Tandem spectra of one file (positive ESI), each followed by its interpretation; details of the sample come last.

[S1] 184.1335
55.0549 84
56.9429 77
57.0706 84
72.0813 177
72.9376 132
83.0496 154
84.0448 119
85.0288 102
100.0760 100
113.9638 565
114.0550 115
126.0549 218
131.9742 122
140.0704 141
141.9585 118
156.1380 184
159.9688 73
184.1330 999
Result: Ion formula C10H18NO2+; adduct and structure open. Elutes at 2.5 min.
Assigned peaks: 184.1330 precursor | 156.1380 C9H18NO+ loss of CO | 140.0704 C7H10NO2+ loss of C3H8 | 126.0549 C6H8NO2+ loss of C4H10 | 114.0550 C5H8NO2+ loss of C5H10 | 100.0760 C5H10NO+ loss of C5H8O | 85.0288 C4H5O2+ loss of C6H13N | 84.0448 C4H6NO+ loss of C6H12O | 83.0496 C5H7O+ loss of C5H11NO | 72.0813 C4H10N+ loss of C6H8O2 | 57.0706 C4H9+ loss of C6H9NO2 | 55.0549 C4H7+ loss of C6H11NO2

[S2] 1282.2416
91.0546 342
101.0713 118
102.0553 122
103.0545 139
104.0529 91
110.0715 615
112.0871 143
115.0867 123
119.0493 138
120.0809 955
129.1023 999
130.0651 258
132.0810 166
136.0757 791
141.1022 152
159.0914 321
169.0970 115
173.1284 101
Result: Fragments with one fitting formula: 159.0914 C10H11N2+, 136.0757 C8H10NO+, 132.0810 C9H10N+, 130.0651 C9H8N+, 129.1023 C6H13N2O+, 120.0809 C8H10N+, 115.0867 C5H11N2O+, 112.0871 C5H10N3+, 110.0715 C5H8N3+, 103.0545 C8H7+, 102.0553 C4H8NO2+, 101.0713 C4H9N2O+, 91.0546 C7H7+. Commonly read as 159.0914 (tryptophan immonium), 136.0757 (tyrosine immonium), 130.0651 (indole methylene), though other structures fit. No confident formula. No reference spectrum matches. Elutes at 2.5 min.

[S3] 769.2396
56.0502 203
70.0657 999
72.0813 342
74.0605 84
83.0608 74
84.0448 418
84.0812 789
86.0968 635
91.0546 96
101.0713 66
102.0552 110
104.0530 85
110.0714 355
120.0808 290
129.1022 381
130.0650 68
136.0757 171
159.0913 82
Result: Fragments with one fitting formula: 159.0913 C10H11N2+, 136.0757 C8H10NO+, 130.0650 C9H8N+, 129.1022 C6H13N2O+, 120.0808 C8H10N+, 110.0714 C5H8N3+, 102.0552 C4H8NO2+, 101.0713 C4H9N2O+, 91.0546 C7H7+, 86.0968 C5H12N+, 84.0812 C5H10N+, 84.0448 C4H6NO+, 83.0608 C4H7N2+, 74.0605 C3H8NO+, 72.0813 C4H10N+, 70.0657 C4H8N+, 56.0502 C3H6N+. Commonly read as 136.0757 (tyrosine immonium), 120.0808 (phenylalanine immonium), 110.0714 (histidine immonium), though other structures fit. No confident formula. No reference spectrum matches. Elutes at 2.5 min.

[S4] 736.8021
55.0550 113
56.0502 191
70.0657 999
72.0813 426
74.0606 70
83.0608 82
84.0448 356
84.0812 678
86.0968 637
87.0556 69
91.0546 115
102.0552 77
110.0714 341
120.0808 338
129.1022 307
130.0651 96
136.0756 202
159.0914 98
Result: Fragments with one fitting formula: 159.0914 C10H11N2+, 130.0651 C9H8N+, 129.1022 C6H13N2O+, 120.0808 C8H10N+, 110.0714 C5H8N3+, 102.0552 C4H8NO2+, 91.0546 C7H7+, 87.0556 C3H7N2O+, 86.0968 C5H12N+, 84.0812 C5H10N+, 84.0448 C4H6NO+, 83.0608 C4H7N2+, 74.0606 C3H8NO+, 72.0813 C4H10N+, 70.0657 C4H8N+, 56.0502 C3H6N+, 55.0550 C4H7+. Commonly read as 120.0808 (phenylalanine immonium), 110.0714 (histidine immonium), 86.0968 (leucine or isoleucine immonium), though other structures fit. No confident formula. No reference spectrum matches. Elutes at 2.5 min.

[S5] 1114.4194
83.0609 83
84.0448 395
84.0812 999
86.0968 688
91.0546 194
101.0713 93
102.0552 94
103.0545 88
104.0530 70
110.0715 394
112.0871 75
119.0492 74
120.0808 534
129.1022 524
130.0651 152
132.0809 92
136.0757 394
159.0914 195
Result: Fragments with one fitting formula: 159.0914 C10H11N2+, 136.0757 C8H10NO+, 132.0809 C9H10N+, 130.0651 C9H8N+, 129.1022 C6H13N2O+, 120.0808 C8H10N+, 112.0871 C5H10N3+, 110.0715 C5H8N3+, 103.0545 C8H7+, 102.0552 C4H8NO2+, 101.0713 C4H9N2O+, 91.0546 C7H7+, 86.0968 C5H12N+, 84.0812 C5H10N+, 84.0448 C4H6NO+, 83.0609 C4H7N2+. Commonly read as 159.0914 (tryptophan immonium), 136.0757 (tyrosine immonium), 130.0651 (indole methylene), though other structures fit. No confident formula. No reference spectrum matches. Elutes at 2.5 min.

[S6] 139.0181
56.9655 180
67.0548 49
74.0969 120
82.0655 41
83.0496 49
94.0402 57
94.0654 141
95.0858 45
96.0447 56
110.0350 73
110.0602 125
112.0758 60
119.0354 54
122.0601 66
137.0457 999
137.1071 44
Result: No confident formula. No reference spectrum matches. Elutes at 2.5 min.

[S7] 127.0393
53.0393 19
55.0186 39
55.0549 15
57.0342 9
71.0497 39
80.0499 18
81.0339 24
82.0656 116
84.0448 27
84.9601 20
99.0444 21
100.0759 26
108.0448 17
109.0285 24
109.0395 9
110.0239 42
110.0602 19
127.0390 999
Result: Best ion formula, uncertain: C6H7O3+. Elutes at 2.5 min.

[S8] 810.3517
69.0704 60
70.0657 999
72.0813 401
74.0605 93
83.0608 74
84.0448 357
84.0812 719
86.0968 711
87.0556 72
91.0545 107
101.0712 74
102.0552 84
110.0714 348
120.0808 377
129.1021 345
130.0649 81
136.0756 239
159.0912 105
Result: Fragments with one fitting formula: 130.0649 C9H8N+, 120.0808 C8H10N+, 110.0714 C5H8N3+, 102.0552 C4H8NO2+, 101.0712 C4H9N2O+, 91.0545 C7H7+, 87.0556 C3H7N2O+, 86.0968 C5H12N+, 84.0812 C5H10N+, 84.0448 C4H6NO+, 83.0608 C4H7N2+, 74.0605 C3H8NO+, 72.0813 C4H10N+, 70.0657 C4H8N+, 69.0704 C5H9+. Commonly read as 120.0808 (phenylalanine immonium), 110.0714 (histidine immonium), 84.0812 (lysine or pipecolate immonium), though other structures fit. No confident formula. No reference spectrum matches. Elutes at 2.5 min.

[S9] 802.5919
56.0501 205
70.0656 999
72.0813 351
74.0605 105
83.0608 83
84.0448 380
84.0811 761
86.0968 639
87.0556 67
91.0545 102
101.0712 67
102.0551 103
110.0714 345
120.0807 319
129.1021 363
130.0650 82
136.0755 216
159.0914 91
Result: Fragments with one fitting formula: 159.0914 C10H11N2+, 130.0650 C9H8N+, 120.0807 C8H10N+, 110.0714 C5H8N3+, 102.0551 C4H8NO2+, 101.0712 C4H9N2O+, 91.0545 C7H7+, 87.0556 C3H7N2O+, 86.0968 C5H12N+, 84.0811 C5H10N+, 84.0448 C4H6NO+, 83.0608 C4H7N2+, 74.0605 C3H8NO+, 72.0813 C4H10N+, 70.0656 C4H8N+, 56.0501 C3H6N+. Commonly read as 120.0807 (phenylalanine immonium), 110.0714 (histidine immonium), 86.0968 (leucine or isoleucine immonium), though other structures fit. No confident formula. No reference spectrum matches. Elutes at 2.5 min.

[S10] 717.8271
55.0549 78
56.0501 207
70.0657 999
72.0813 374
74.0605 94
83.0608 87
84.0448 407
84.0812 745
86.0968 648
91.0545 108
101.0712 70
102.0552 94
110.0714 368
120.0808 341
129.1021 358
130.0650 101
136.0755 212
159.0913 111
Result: Fragments with one fitting formula: 159.0913 C10H11N2+, 130.0650 C9H8N+, 120.0808 C8H10N+, 110.0714 C5H8N3+, 102.0552 C4H8NO2+, 101.0712 C4H9N2O+, 91.0545 C7H7+, 86.0968 C5H12N+, 84.0812 C5H10N+, 84.0448 C4H6NO+, 83.0608 C4H7N2+, 74.0605 C3H8NO+, 72.0813 C4H10N+, 70.0657 C4H8N+, 56.0501 C3H6N+, 55.0549 C4H7+. Commonly read as 120.0808 (phenylalanine immonium), 110.0714 (histidine immonium), 86.0968 (leucine or isoleucine immonium), though other structures fit. No confident formula. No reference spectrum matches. Elutes at 2.5 min.

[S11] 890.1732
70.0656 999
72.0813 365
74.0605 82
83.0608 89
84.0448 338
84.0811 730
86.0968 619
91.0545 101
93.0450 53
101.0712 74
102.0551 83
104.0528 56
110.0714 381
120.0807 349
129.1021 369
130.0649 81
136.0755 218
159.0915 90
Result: Fragments with one fitting formula: 159.0915 C10H11N2+, 130.0649 C9H8N+, 120.0807 C8H10N+, 110.0714 C5H8N3+, 102.0551 C4H8NO2+, 101.0712 C4H9N2O+, 93.0450 C5H5N2+, 91.0545 C7H7+, 86.0968 C5H12N+, 84.0811 C5H10N+, 84.0448 C4H6NO+, 83.0608 C4H7N2+, 74.0605 C3H8NO+, 72.0813 C4H10N+, 70.0656 C4H8N+. Commonly read as 120.0807 (phenylalanine immonium), 110.0714 (histidine immonium), 86.0968 (leucine or isoleucine immonium), though other structures fit. No confident formula. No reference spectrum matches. Elutes at 2.5 min.

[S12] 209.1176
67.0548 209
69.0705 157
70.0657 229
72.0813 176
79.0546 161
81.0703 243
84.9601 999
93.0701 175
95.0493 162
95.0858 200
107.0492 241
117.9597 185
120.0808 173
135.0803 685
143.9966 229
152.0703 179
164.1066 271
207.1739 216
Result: Fragments with one fitting formula: 107.0492 C7H7O+, 95.0858 C7H11+, 95.0493 C6H7O+, 93.0701 C7H9+, 81.0703 C6H9+, 79.0546 C6H7+, 72.0813 C4H10N+, 70.0657 C4H8N+, 69.0705 C5H9+, 67.0548 C5H7+. Commonly read as 70.0657 (proline immonium), though other structures fit. No confident formula. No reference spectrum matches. Elutes at 2.5 min.

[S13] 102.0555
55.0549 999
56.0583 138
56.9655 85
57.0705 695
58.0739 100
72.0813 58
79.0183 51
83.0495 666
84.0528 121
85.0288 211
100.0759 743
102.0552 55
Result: Losses from the precursor: NH3 to 85.0288. Fragments with one fitting formula: 85.0288 C4H5O2+, 55.0549 C4H7+. No confident formula. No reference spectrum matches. Elutes at 2.5 min.

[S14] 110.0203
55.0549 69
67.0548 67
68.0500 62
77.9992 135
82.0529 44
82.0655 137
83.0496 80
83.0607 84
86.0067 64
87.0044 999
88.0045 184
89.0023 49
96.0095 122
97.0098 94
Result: Probably not a sample metabolite as such: magnesium adduct ion, MgC2H4N3O+. Elutes at 2.6 min.

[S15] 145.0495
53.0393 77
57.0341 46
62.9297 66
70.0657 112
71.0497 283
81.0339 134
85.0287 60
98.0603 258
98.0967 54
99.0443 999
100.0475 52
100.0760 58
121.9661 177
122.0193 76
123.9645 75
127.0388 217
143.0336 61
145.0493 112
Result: Losses from the precursor: H2O to 127.0388, CH2O2 to 99.0443, CH2O2 + H2O to 81.0339, C2H2O3 to 71.0497. Fragments with one fitting formula: 99.0443 C5H7O2+, 85.0287 C4H5O2+, 81.0339 C5H5O+, 71.0497 C4H7O+, 53.0393 C4H5+. No confident formula. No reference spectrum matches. Elutes at 2.6 min.

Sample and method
Instrument: Q Exactive Plus
This injection: method: C8 column, positive mode, Q Exactive Plus; run type: blank
Data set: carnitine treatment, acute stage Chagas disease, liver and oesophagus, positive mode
